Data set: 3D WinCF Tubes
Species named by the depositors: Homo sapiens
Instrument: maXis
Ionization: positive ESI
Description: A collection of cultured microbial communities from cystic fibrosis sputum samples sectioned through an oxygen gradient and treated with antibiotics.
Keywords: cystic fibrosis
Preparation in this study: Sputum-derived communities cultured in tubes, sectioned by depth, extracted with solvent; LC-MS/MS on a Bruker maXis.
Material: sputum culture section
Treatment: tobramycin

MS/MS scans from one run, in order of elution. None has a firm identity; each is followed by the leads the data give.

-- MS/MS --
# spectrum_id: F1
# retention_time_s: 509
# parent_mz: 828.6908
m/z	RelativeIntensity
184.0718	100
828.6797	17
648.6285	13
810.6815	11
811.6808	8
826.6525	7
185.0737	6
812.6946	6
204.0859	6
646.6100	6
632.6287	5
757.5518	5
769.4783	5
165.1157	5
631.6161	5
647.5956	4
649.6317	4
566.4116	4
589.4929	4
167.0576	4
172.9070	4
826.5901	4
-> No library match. Formula: undetermined. Precursor loses H2O to 810.6815, C6H12O6 to 648.6285.

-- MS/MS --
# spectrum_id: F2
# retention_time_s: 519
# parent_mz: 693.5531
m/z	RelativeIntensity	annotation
184.0726	100
552.5317	88	C35H70NO3+
550.5207	47	C35H68NO3+
553.5341	44
551.5230	40
532.5013	23
185.0758	20
326.3034	19	C20H40NO2+
637.2858	17
163.0988	15
326.3323	15
242.2817	15	C16H36N+
549.4893	15
119.0851	14	C9H11+
282.2704	14
534.1092	13
550.6036	12
238.2729	12
187.0794	12
469.1664	12
691.3425	12
346.0380	12
-> The ion is C37H78N2O7P+. Class: Organic phosphoric acids and derivatives. This scan alone may not settle the call.

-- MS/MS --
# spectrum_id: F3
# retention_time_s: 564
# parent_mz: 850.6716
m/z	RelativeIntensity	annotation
184.0729	100
850.6726	20	C50H93NO7P+ precursor
146.9782	15
204.0897	12
266.2811	10	C18H36N+
86.0966	9	C5H12N+
794.6082	9	C46H85NO7P+ (C4H8 lost)
232.0725	7	C9H15NO4P+
670.6011	7
793.5800	7
264.2834	7
268.0010	7
599.4972	7
284.0025	7
577.5182	6	C37H69O4+
185.0754	6
724.5052	6
253.1916	6	C12H30O3P+
848.5950	6
112.0465	6
662.6553	6	C47H84N+
337.2713	6	C21H37O3+
-> Tentatively the lipid PC O-42:5 (C50H92NO7P, [M+H]+).

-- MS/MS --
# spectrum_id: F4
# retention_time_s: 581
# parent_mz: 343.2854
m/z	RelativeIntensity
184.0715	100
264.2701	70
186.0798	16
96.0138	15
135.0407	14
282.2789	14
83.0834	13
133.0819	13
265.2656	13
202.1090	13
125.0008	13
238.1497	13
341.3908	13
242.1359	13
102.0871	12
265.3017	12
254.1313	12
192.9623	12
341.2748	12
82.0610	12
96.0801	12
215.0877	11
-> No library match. Formula: undetermined.

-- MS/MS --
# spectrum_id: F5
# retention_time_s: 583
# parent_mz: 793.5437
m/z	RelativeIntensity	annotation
184.0718	100
666.4805	19	C38H69NO6P+
185.0737	17
725.5583	14
508.5399	14	C34H70NO+
162.9540	14	C2N2O5P+
667.4839	12
735.4997	11
605.5507	10
790.5952	10
542.4919	9	C36H64NO2+
737.5266	9	C41H74N2O7P+ (C3H4O lost)
509.5446	9
544.5143	9
612.5082	9
86.0957	8	C5H12N+
738.5320	8
123.1123	7
131.0876	7
160.8193	7
118.9094	7
184.0990	7
-> Best ion formula, uncertain: C44H78N2O8P+. This scan alone may not settle the call.

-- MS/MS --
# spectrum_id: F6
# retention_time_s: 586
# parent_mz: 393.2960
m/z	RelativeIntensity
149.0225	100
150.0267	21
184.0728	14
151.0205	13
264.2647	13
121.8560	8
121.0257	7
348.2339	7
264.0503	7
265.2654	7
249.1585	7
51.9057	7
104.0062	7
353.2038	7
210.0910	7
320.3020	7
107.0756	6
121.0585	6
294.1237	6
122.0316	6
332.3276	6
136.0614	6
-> Best ion formula, uncertain: C22H42NaO4+. This scan alone may not settle the call.

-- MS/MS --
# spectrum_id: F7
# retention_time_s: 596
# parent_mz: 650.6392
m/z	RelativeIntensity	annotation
264.2676	100	C18H34N+
282.2781	32	C18H36NO+
252.2696	24	C17H34N+
265.2713	22
283.2617	16	C18H35O2+
647.6224	15
648.6498	12
648.5233	11
184.0729	10
612.6061	9
283.2900	9
308.2920	9	C20H38NO+
105.0671	9
150.0960	8
275.2725	8	C20H35+
629.4838	8
462.3530	8
163.1139	8
412.7169	8
647.5769	8
561.5294	7
114.0904	7	C6H12NO+
-> The ion is C42H84NO3+. This scan alone may not settle the call.

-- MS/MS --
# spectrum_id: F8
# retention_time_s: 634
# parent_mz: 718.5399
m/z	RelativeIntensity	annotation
184.0735	100
577.5161	71	C37H69O4+
578.5240	34	C33H73NO4P+
575.4971	24
264.2701	23
576.5060	21	C33H71NO4P+
239.2313	20
579.5126	19
104.1077	18	C5H14NO+
237.0715	17
109.1006	17	C8H13+
236.2091	17
264.0667	17
419.2531	17	C21H40O6P+
583.5952	16
574.5066	15
265.2534	15	C18H33O+
536.5197	15	C38H66N+
149.0920	14
151.0866	14
494.5739	14
716.6432	14
-> Best ion formula, uncertain: C39H77NO8P+.

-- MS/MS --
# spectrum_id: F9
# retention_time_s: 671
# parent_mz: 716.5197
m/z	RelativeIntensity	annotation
575.5020	100	C37H67O4+
577.5127	47
576.5065	26
588.5353	26	C38H70NO3+
95.0832	24
81.0683	22	C6H9+
714.5671	21
184.0718	20
101.0934	19
647.4970	17	C36H72O7P+ (C3H3NO lost)
85.1016	17	C6H13+
137.1350	16
459.3537	16
713.6581	15
109.0991	15
575.5590	15
124.0826	15
621.5153	15
258.8179	14
245.2333	14
574.5163	14	C37H68NO3+
646.5438	14
-> Best ion formula, uncertain: C39H75NO8P+.

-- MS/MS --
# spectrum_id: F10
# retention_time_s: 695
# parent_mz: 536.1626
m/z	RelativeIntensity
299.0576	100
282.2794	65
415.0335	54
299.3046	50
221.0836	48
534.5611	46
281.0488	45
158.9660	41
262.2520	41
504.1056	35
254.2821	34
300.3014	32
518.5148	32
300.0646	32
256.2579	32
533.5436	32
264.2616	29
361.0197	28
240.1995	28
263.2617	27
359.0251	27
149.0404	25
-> Likely siloxane background ion. This scan alone may not settle the call.

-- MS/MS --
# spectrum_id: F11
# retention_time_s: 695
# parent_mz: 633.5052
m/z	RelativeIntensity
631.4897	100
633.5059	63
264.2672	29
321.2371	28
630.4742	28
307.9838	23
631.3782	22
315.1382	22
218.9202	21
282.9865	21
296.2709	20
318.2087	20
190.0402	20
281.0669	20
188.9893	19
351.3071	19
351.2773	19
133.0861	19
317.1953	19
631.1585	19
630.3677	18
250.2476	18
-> Best ion formula, uncertain: C34H69N2O8+. This scan alone may not settle the call.

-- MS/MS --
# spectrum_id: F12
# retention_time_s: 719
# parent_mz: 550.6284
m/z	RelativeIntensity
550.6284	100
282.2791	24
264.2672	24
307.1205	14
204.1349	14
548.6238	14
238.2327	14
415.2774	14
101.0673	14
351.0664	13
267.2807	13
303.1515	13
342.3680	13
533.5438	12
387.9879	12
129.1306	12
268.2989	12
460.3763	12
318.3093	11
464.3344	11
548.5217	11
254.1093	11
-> Best ion formula, uncertain: C38H80N+. Much of the strong signal is not assigned to this ion.

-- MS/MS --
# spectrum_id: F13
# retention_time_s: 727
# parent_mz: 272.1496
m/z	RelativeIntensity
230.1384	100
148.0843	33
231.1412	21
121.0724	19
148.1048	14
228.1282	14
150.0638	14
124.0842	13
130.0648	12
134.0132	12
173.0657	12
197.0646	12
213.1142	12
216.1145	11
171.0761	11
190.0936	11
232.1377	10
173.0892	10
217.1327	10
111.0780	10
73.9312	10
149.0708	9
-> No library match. Formula: undetermined. Precursor loses C2H2O to 230.1384.

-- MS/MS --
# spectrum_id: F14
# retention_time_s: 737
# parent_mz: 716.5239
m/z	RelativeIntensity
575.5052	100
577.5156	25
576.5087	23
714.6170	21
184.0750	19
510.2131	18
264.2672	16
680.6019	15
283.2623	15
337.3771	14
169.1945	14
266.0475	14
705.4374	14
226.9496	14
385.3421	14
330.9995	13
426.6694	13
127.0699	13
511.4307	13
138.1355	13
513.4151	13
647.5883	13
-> Best ion formula, uncertain: C39H75NO8P+.

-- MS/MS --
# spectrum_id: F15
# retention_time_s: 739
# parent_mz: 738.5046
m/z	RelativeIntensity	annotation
164.0072	100	C2H8NNaO4P+
184.0730	56
695.4526	37
597.4802	26	C37H66NaO4+
599.5021	25
734.5701	24
575.5077	21
738.5042	21	C39H74NNaO8P+ precursor
385.4316	20
111.1183	20
736.6027	20
736.4786	19
157.1225	19	C9H17O2+
357.1942	19
123.1189	18
440.9697	18
576.5043	18
104.1016	17
340.3153	17
120.9602	16
734.7317	16
545.1734	16
-> Best ion formula, uncertain: C39H74NNaO8P+.

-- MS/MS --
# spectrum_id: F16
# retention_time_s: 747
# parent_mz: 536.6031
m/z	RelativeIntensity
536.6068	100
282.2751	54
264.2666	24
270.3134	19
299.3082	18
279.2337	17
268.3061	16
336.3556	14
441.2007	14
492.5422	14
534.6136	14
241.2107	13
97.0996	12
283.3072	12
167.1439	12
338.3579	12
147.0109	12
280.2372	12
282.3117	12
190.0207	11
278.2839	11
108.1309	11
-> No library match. Formula: undetermined. By mass alone: 167.1439 C11H19O+, 97.0996 C7H13+.
